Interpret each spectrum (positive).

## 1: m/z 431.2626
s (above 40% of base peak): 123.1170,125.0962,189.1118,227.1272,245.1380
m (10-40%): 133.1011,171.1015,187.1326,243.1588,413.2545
Fragments with one fitting formula: 171.1015 C9H15O3+, 133.1011 C10H13+, 125.0962 C8H13O+, 123.1170 C9H15+. No confident formula. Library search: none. tR 256 s.

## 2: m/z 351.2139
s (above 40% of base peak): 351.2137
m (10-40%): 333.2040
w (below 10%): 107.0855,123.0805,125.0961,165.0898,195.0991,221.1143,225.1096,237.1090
Fragments with one fitting formula: 125.0961 C8H13O+, 123.0805 C8H11O+, 107.0855 C8H11+. No confident formula. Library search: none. tR 257 s.

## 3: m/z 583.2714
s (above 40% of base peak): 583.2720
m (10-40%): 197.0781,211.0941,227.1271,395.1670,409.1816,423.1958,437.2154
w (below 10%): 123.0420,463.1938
No confident formula. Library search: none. tR 260 s.

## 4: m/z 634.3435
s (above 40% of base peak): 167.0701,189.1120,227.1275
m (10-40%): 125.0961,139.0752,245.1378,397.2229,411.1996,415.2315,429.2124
Fragments with one fitting formula: 125.0961 C8H13O+. No confident formula. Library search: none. tR 264 s.

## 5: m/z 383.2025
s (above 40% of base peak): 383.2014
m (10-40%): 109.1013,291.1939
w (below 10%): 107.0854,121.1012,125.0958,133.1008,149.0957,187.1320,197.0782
Fragments with one fitting formula: 149.0957 C10H13O+, 133.1008 C10H13+, 125.0958 C8H13O+, 109.1013 C8H13+, 107.0854 C8H11+. No confident formula. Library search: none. tR 265 s.

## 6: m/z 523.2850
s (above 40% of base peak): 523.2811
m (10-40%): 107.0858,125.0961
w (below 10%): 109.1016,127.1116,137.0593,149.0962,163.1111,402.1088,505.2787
Fragments with one fitting formula: 149.0962 C10H13O+, 127.1116 C8H15O+, 125.0961 C8H13O+, 109.1016 C8H13+, 107.0858 C8H11+. No confident formula. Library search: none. tR 266 s.

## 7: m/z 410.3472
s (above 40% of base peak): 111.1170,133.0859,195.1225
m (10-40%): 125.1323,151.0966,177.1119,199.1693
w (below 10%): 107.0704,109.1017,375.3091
Fragments with one fitting formula: 151.0966 C6H15O4+, 133.0859 C6H13O3+, 125.1323 C9H17+, 111.1170 C8H15+, 107.0704 C4H11O3+. Possible markers: 133.0859 (polyethylene glycol unit). No confident formula. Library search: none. tR 271 s.

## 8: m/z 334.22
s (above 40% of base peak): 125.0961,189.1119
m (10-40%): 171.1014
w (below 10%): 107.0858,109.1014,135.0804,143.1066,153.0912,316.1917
Fragments with one fitting formula: 125.0961 C8H13O+, 107.0858 C8H11+. No confident formula. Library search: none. tR 272 s.

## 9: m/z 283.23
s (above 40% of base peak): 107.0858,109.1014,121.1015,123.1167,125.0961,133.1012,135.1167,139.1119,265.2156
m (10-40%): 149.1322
No confident formula. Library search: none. tR 272 s.

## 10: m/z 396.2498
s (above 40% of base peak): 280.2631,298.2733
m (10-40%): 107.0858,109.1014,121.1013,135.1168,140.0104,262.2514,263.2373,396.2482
Fragments with one fitting formula: 135.1168 C10H15+, 109.1014 C8H13+, 107.0858 C8H11+. No confident formula. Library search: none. tR 274 s.

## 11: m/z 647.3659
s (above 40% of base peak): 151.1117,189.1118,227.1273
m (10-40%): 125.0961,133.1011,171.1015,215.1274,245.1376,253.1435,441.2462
Fragments with one fitting formula: 171.1015 C9H15O3+, 151.1117 C10H15O+, 133.1011 C10H13+, 125.0961 C8H13O+. No confident formula. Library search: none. tR 280 s.

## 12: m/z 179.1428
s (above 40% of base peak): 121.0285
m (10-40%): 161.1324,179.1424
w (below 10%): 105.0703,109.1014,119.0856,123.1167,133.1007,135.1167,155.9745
Fragments with one fitting formula: 161.1324 C12H17+, 133.1007 C10H13+, 119.0856 C9H11+, 109.1014 C8H13+, 105.0703 C8H9+. No confident formula. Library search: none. tR 281 s.

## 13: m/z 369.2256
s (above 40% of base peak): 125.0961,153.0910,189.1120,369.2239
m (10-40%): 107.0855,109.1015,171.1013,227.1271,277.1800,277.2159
Fragments with one fitting formula: 171.1013 C9H15O3+, 153.0910 C9H13O2+, 125.0961 C8H13O+, 109.1015 C8H13+, 107.0855 C8H11+. No confident formula. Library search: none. tR 282 s.

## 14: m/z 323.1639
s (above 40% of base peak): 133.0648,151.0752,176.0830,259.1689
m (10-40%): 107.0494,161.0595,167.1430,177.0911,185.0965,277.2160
Fragments with one fitting formula: 167.1430 C11H19O+, 107.0494 C7H7O+. No confident formula. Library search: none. tR 285 s.

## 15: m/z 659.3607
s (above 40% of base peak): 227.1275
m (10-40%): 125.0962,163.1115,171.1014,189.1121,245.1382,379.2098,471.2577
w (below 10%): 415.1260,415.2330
Fragments with one fitting formula: 171.1014 C9H15O3+, 163.1115 C11H15O+, 125.0962 C8H13O+. No confident formula. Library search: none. tR 287 s.

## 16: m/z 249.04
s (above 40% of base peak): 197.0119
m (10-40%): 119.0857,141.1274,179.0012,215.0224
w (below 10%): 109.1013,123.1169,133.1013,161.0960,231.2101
No confident formula. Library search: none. tR 294 s.

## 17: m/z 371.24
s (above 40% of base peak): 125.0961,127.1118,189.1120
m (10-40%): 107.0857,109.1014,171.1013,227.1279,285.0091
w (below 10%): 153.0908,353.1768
Fragments with one fitting formula: 171.1013 C9H15O3+, 127.1118 C8H15O+, 125.0961 C8H13O+, 109.1014 C8H13+, 107.0857 C8H11+. No confident formula. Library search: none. tR 297 s.

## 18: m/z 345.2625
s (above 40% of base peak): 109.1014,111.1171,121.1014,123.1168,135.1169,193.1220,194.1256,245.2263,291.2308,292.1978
Fragments with one fitting formula: 135.1169 C10H15+, 123.1168 C9H15+, 111.1171 C8H15+, 109.1014 C8H13+. No confident formula. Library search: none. tR 302 s.

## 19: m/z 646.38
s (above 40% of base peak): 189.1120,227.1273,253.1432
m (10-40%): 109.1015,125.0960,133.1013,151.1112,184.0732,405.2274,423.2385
Fragments with one fitting formula: 151.1112 C10H15O+, 133.1013 C10H13+, 125.0960 C8H13O+, 109.1015 C8H13+. No confident formula. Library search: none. tR 305 s.

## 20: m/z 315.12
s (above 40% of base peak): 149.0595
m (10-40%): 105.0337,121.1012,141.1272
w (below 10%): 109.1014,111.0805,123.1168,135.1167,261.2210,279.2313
Fragments with one fitting formula: 141.1272 C9H17O+, 123.1168 C9H15+, 109.1014 C8H13+. No confident formula. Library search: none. tR 307 s.

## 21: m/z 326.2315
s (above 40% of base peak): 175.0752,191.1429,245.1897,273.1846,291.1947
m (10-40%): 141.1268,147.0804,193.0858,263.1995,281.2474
No confident formula. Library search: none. tR 309 s.

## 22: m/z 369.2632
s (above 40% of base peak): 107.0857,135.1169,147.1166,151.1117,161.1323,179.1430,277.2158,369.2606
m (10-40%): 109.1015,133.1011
Fragments with one fitting formula: 161.1323 C12H17+, 151.1117 C10H15O+, 147.1166 C11H15+, 135.1169 C10H15+, 133.1011 C10H13+, 109.1015 C8H13+, 107.0857 C8H11+. No confident formula. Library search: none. tR 311 s.

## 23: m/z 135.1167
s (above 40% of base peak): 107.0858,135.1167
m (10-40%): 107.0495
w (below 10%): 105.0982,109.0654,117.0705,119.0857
Fragments with one fitting formula: 107.0858 C8H11+. No confident formula. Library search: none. tR 311 s.

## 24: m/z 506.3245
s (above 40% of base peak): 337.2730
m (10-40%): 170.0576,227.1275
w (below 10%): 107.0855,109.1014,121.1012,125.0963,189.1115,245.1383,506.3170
Fragments with one fitting formula: 125.0963 C8H13O+, 109.1014 C8H13+, 107.0855 C8H11+. No confident formula. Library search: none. tR 314 s.

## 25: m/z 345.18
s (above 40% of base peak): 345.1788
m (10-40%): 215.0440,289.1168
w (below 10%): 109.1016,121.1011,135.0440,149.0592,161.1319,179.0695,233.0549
Fragments with one fitting formula: 161.1319 C12H17+, 109.1016 C8H13+. No confident formula. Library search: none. tR 315 s.

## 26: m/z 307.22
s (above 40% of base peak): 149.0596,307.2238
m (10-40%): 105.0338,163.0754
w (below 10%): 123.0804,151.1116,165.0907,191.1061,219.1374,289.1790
No confident formula. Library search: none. tR 316 s.

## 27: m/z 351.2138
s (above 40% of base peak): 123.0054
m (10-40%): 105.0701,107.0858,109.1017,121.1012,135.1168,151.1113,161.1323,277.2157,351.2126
Fragments with one fitting formula: 161.1323 C12H17+, 151.1113 C10H15O+, 135.1168 C10H15+, 109.1017 C8H13+, 107.0858 C8H11+, 105.0701 C8H9+. No confident formula. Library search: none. tR 318 s.

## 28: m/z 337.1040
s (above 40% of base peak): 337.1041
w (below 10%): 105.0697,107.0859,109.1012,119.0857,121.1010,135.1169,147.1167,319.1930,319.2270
Fragments with one fitting formula: 147.1167 C11H15+, 135.1169 C10H15+, 119.0857 C9H11+, 109.1012 C8H13+, 107.0859 C8H11+, 105.0697 C8H9+. No confident formula. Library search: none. tR 324 s.

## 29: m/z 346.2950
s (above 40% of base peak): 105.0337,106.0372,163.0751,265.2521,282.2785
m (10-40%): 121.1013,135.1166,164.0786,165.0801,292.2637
Fragments with one fitting formula: 135.1166 C10H15+. No confident formula. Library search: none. tR 325 s.

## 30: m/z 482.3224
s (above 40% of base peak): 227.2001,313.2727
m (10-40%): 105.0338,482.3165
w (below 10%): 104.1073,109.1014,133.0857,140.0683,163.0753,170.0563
Fragments with one fitting formula: 170.0563 C6H8N3O3+, 133.0857 C6H13O3+, 109.1014 C8H13+, 104.1073 C5H14NO+. No confident formula. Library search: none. tR 327 s.

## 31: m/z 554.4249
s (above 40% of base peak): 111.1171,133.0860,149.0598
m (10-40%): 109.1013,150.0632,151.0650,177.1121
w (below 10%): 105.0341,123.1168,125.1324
Fragments with one fitting formula: 133.0860 C6H13O3+, 125.1324 C9H17+, 123.1168 C9H15+, 111.1171 C8H15+, 109.1013 C8H13+. Possible markers: 133.0860 (polyethylene glycol unit). No confident formula. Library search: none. tR 327 s.

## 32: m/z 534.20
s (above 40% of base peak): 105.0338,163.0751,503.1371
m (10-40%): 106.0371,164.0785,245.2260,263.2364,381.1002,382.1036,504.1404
No confident formula. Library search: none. tR 328 s.

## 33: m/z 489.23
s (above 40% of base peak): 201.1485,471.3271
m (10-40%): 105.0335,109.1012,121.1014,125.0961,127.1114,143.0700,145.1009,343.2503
Fragments with one fitting formula: 145.1009 C11H13+, 143.0700 C7H11O3+, 127.1114 C8H15O+, 125.0961 C8H13O+, 109.1012 C8H13+. No confident formula. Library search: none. tR 329 s.

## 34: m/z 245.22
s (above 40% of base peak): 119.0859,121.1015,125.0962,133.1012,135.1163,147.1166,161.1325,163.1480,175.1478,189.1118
No confident formula. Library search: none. tR 330 s.

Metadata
The study covers: Homo sapiens, Felis catus
MS platform: qExactive
Sample: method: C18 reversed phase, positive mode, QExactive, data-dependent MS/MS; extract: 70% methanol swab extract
Study: Fermentation Festival Samples GNPS
